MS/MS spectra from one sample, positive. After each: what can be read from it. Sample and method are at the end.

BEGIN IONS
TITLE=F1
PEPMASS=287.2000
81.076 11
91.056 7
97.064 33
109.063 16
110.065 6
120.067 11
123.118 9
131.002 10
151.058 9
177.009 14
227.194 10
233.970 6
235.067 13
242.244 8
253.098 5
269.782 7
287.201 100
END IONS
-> [M+H]+ of C19H26O2; a weak lead is 4-Androstene-3,17-dione, CC12CCC3C(CCC4=CC(=O)CCC43C)C1CCC2=O or something close to it. RT 4.7 min.

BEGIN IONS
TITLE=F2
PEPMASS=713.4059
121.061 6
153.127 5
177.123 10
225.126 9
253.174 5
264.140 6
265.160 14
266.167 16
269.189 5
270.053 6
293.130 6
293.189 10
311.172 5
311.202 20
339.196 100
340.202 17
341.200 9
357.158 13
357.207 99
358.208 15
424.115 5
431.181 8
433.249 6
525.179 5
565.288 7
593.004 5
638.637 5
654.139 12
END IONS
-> Ion formula probably C44H57O8+. Another ion of the same compound would help confirm this. Estimated probability 0.78. RT 4.1 min.
Peaks:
- 153.127: C10H17O+
- 225.126: C16H17O+
- 265.160: C19H21O+
- 266.167: C19H22O+•
- 269.189: C19H25O+
- 293.189: C21H25O+
- 339.196: C22H27O3+
- 357.207: C22H29O4+

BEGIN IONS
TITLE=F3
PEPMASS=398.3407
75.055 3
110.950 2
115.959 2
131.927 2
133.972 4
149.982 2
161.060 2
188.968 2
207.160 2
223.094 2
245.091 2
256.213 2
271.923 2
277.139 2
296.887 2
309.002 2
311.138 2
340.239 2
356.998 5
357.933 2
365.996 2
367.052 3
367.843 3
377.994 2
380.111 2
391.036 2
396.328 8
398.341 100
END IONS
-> Ion formula probably C27H44NO+. A better scan would help confirm this. RT 4.5 min.

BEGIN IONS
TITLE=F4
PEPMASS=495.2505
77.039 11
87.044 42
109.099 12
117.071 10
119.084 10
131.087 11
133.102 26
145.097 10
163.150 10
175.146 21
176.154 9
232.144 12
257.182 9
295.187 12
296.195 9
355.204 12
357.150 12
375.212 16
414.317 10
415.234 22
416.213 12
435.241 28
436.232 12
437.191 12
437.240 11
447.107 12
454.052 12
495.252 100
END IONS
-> Small ions: 87.044 C4H7O2+, 77.039 C6H5+. Formula: undetermined. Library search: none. RT 5.3 min.

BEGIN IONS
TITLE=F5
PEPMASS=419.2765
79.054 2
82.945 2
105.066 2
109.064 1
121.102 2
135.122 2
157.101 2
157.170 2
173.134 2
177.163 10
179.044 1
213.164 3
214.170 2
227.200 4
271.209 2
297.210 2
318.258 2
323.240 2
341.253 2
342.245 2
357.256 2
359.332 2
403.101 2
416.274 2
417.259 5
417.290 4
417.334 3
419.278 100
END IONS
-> Small ions: 157.170 C9H21N2+, 157.101 C12H13+, 121.102 C9H13+, 79.054 C6H7+. Formula: undetermined. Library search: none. RT 5.9 min.

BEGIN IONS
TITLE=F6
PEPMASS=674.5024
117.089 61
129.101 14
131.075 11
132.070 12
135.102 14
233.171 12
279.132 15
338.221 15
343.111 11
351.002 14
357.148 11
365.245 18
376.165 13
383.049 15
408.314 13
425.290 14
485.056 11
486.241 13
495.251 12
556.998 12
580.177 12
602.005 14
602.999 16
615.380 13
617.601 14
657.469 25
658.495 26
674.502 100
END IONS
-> Ion formula probably C33H72NO12+. A better scan would help confirm this. Much of the strong signal is not assigned to this ion. RT 5.2 min.

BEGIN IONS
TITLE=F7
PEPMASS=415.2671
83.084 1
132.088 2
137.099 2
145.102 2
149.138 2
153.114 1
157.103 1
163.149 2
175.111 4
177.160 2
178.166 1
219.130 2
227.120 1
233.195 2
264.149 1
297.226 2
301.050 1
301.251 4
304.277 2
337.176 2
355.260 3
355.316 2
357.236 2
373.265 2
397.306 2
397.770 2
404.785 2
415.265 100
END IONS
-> Small ions: 163.149 C12H19+, 145.102 C11H13+. Formula: undetermined. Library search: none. RT 5.9 min.

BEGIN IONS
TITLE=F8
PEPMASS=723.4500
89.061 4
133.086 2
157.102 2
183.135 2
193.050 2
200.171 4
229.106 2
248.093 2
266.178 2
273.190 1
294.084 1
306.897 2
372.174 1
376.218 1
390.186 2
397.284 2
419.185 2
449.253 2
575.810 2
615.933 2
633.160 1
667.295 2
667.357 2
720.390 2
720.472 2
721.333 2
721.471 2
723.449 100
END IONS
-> Ion formula probably C34H68NaO14+. A better scan would help confirm this. RT 5.6 min.

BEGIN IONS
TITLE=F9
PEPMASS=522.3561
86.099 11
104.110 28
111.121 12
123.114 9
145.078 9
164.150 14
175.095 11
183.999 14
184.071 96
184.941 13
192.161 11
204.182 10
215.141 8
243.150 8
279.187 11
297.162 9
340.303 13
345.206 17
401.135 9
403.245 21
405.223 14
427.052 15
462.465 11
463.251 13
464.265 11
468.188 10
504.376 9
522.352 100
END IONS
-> The ion is C26H53NO7P+. A better scan would help confirm this. RT 6.0 min.

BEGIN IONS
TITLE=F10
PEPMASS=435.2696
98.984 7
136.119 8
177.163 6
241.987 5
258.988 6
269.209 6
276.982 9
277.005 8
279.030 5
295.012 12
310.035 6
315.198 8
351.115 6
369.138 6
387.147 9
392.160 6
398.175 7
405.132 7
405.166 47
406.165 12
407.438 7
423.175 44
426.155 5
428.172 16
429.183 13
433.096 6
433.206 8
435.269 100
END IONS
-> Ion formula probably C23H40NaO6+. A better scan would help confirm this. Much of the strong signal is not assigned to this ion. RT 5.4 min.

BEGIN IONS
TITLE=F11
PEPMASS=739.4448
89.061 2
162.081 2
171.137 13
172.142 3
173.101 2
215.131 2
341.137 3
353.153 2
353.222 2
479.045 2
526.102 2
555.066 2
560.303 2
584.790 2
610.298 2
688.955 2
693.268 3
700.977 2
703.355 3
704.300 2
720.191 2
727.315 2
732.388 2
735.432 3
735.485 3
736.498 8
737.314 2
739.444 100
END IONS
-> Ion formula probably C34H68NaO15+. Another ion of the same compound would help confirm this. RT 5.0 min.

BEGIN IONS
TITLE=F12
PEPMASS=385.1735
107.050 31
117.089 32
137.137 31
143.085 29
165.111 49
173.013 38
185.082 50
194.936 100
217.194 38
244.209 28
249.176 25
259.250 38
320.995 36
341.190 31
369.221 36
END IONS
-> Small ions: 143.085 C11H11+, 107.050 C7H7O+. Formula: undetermined. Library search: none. RT 6.0 min.

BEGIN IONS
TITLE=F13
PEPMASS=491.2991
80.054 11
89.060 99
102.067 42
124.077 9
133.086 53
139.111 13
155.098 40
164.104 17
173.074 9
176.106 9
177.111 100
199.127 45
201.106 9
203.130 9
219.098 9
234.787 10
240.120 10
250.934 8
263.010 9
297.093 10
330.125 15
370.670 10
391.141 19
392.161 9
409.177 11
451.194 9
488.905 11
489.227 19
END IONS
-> Ion formula probably C28H43O7+. Another ion of the same compound would help confirm this. Estimated probability 0.64. RT 3.7 min.
Peaks:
- 139.111: C9H15O+

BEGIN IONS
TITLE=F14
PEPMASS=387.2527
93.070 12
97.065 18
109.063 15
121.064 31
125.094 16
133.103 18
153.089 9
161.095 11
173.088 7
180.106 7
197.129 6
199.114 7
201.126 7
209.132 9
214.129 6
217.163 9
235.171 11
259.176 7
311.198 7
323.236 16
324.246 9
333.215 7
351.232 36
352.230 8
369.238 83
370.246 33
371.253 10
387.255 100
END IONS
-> Likely formula C24H34O4 ([M+H]+, ion C24H35O4+). RT 4.7 min.

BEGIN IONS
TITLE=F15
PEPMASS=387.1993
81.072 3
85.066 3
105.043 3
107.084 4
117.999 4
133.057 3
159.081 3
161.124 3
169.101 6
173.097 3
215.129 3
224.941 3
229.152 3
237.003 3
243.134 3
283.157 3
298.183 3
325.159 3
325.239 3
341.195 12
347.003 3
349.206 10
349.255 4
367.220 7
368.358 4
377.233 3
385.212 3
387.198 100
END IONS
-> Neutral losses: CH2O2 to 341.195. Small ions: 169.101 C13H13+, 85.066 C5H9O+. Formula: undetermined. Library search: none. RT 4.6 min.

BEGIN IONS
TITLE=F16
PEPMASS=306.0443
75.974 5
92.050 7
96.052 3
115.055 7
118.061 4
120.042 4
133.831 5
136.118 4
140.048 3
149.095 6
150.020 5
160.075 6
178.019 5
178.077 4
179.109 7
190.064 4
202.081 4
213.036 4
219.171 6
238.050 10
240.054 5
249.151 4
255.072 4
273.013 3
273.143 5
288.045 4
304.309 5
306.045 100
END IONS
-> Ion formula probably C16H14Cl2NO+. A better scan would help confirm this. RT 6.0 min.

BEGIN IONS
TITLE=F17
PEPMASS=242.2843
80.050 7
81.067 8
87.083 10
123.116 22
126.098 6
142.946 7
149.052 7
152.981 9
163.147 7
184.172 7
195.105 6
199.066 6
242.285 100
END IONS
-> The ion is C16H36N+. RT 5.0 min.

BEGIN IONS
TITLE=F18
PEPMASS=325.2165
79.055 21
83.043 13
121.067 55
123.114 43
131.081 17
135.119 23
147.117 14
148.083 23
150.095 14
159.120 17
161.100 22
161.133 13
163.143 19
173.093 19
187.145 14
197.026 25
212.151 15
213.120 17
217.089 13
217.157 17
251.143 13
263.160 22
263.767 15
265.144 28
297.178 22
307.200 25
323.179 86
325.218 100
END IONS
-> The ion is C22H29O2+. A better scan would help confirm this. RT 4.9 min.

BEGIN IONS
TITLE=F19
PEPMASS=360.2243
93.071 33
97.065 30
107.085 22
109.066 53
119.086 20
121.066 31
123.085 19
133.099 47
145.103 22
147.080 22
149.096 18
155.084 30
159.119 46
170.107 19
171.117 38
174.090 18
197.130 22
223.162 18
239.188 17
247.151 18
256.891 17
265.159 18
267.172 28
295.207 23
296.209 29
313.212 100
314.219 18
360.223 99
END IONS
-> Neutral losses: CH2O2 to 314.219, CH2O2 + H2O to 296.209. Small ions: 149.096 C10H13O+, 119.086 C9H11+, 107.085 C8H11+, 97.065 C6H9O+, 93.071 C7H9+. Formula: undetermined. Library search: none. RT 4.2 min.

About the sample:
Organism or sample type: Homo sapiens
Mass spectrometer: maXis impact HD
Preparation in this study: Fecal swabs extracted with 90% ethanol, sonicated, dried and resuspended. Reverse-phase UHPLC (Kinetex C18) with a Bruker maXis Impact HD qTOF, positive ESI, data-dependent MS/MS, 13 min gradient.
Extract: 90% ethanol-water
Material: stool (fecal swab)
Method: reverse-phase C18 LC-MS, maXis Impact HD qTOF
Title: American Gut Phase 1 - Metabolomics
Keywords: human, stool, fecal, metabolome
MassIVE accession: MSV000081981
